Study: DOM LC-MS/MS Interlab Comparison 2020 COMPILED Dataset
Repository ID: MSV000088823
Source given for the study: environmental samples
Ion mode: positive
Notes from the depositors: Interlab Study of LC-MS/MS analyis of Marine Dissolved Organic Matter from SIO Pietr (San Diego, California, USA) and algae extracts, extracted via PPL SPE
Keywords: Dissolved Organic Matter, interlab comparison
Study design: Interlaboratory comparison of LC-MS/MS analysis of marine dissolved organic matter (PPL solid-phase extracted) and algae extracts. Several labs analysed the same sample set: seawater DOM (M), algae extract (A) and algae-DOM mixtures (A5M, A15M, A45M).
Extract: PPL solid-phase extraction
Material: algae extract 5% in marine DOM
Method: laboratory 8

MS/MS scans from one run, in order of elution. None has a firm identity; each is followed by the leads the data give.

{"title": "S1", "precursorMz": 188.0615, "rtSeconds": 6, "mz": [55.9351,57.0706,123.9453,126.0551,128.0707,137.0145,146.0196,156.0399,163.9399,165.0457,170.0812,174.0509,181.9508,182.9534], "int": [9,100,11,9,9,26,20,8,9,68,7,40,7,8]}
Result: Low-mass fragments fit 128.0707 C6H10NO2+, 126.0551 C6H8NO2+.

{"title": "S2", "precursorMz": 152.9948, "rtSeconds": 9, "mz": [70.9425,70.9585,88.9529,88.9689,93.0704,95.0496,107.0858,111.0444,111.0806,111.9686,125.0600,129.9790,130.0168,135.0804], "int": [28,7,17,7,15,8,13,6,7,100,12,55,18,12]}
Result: Likely inorganic or metal-containing ion. This scan alone may not settle the call. Confidence 0.78.

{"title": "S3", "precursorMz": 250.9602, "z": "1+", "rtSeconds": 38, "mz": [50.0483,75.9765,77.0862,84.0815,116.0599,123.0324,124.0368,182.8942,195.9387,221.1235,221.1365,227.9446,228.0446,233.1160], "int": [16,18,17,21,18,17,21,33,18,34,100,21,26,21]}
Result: Likely inorganic or metal-containing ion. This scan alone may not settle the call. Confidence 0.78.

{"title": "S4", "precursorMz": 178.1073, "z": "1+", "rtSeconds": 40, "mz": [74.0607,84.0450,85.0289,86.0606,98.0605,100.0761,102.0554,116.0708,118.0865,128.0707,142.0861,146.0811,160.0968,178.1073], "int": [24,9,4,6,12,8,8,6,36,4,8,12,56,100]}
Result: C7H16NO4+; most likely C7H15NO4 as [M+H]+. No structure assigned. Confidence 0.84.
Peaks: 74.0607 C3H8NO+; 84.0450 C4H6NO+; 85.0289 C4H5O2+; 86.0606 C4H8NO+; 98.0605 C5H8NO+; 100.0761 C5H10NO+; 102.0554 C4H8NO2+; 116.0708 C5H10NO2+; 118.0865 C5H12NO2+; 128.0707 C6H10NO2+; 142.0861 C7H12NO2+; 146.0811 C6H12NO3+; 160.0968 C7H14NO3+; 178.1073 precursor

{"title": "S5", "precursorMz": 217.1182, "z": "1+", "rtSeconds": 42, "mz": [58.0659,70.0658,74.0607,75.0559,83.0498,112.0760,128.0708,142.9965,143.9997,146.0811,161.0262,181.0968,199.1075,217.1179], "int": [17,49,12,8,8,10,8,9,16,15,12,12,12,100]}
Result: C9H17N2O4+; most likely C9H16N2O4 as [M+H]+. No structure assigned. Likely class: Carboxylic acids and derivatives. Confidence 0.79.
Peaks: 58.0659 C3H8N+; 70.0658 C4H8N+; 74.0607 C3H8NO+; 75.0559 C2H7N2O+; 83.0498 C5H7O+; 112.0760 C6H10NO+; 128.0708 C6H10NO2+; 146.0811 C6H12NO3+; 181.0968 C9H13N2O2+; 199.1075 C9H15N2O3+; 217.1179 precursor

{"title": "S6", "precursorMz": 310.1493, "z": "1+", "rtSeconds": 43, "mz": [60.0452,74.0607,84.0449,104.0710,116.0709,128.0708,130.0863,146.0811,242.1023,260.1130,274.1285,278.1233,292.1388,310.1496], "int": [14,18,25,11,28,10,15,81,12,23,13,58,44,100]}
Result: Ion formula C12H24NO8+; adduct and structure open. This scan alone may not settle the call. Confidence 0.95.
Peaks: 60.0452 C2H6NO+; 74.0607 C3H8NO+; 84.0449 C4H6NO+; 104.0710 C4H10NO2+; 116.0709 C5H10NO2+; 128.0708 C6H10NO2+; 130.0863 C6H12NO2+; 146.0811 C6H12NO3+; 242.1023 C11H16NO5+; 260.1130 C11H18NO6+; 274.1285 C12H20NO6+; 278.1233 C11H20NO7+; 292.1388 C12H22NO7+; 310.1496 precursor

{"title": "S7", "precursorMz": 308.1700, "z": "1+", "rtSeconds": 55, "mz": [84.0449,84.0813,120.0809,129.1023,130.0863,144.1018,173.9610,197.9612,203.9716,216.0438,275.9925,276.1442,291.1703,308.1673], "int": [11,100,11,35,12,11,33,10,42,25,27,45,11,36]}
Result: Tentative composition C13H26NO7+. Confidence 0.57.
Peaks: 84.0449 C4H6NO+; 84.0813 C5H10N+; 120.0809 C8H10N+; 130.0863 C6H12NO2+; 144.1018 C7H14NO2+; 276.1442 C12H22NO6+; 308.1673 precursor

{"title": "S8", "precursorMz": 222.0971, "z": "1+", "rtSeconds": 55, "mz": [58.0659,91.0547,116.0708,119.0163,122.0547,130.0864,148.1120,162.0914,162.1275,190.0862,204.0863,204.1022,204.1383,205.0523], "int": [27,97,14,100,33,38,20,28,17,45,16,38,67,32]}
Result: C8H16NO6+; most likely C8H15NO6 as [M+H]+. No structure assigned.

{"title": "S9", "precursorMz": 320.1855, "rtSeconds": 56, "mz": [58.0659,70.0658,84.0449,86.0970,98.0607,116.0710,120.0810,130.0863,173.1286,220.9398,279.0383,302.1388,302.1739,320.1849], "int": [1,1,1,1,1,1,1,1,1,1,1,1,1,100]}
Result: Tentative composition C18H26NO4+. This scan alone may not settle the call. Confidence 0.78.
Peaks: 58.0659 C3H8N+; 70.0658 C4H8N+; 84.0449 C4H6NO+; 86.0970 C5H12N+; 98.0607 C5H8NO+; 116.0710 C5H10NO2+; 120.0810 C8H10N+; 130.0863 C6H12NO2+; 320.1849 precursor

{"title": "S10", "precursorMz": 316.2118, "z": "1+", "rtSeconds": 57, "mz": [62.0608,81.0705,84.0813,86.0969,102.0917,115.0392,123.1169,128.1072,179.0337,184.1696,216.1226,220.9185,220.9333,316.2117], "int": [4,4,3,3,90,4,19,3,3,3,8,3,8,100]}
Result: C16H30NO5+; most likely C16H29NO5 as [M+H]+. No structure assigned. Confidence 0.84.
Peaks: 81.0705 C6H9+; 102.0917 C5H12NO+; 115.0392 C5H7O3+; 123.1169 C9H15+; 216.1226 C10H18NO4+; 316.2117 precursor

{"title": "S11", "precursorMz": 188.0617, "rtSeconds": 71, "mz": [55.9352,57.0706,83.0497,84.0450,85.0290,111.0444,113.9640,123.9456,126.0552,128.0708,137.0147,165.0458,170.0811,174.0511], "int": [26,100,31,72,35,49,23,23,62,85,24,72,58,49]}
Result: Low-mass fragments fit 128.0708 C6H10NO2+, 126.0552 C6H8NO2+, 111.0444 C6H7O2+.

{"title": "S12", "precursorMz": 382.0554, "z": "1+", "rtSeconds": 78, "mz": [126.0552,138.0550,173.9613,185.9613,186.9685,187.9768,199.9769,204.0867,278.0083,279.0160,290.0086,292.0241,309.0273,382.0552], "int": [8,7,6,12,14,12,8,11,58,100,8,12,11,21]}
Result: Probably not a sample metabolite as such: iron adduct ion, FeC12H22O10+. Confidence 0.51.

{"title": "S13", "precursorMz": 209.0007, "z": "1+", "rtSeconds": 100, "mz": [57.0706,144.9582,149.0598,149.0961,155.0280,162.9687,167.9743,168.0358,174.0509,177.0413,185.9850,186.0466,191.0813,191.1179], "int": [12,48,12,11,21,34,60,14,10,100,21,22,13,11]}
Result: No confident match or formula.

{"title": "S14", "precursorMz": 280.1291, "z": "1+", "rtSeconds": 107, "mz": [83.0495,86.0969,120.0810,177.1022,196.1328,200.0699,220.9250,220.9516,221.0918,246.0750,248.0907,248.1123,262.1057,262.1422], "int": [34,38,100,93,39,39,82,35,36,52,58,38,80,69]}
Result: C13H18N3O4+; most likely C13H17N3O4 as [M+H]+. No structure assigned.

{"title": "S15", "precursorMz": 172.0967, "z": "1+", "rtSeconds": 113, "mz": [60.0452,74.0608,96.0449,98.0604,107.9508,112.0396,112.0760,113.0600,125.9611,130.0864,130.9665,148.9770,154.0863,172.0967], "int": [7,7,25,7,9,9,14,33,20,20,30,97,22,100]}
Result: Tentative composition C8H14NO3+.
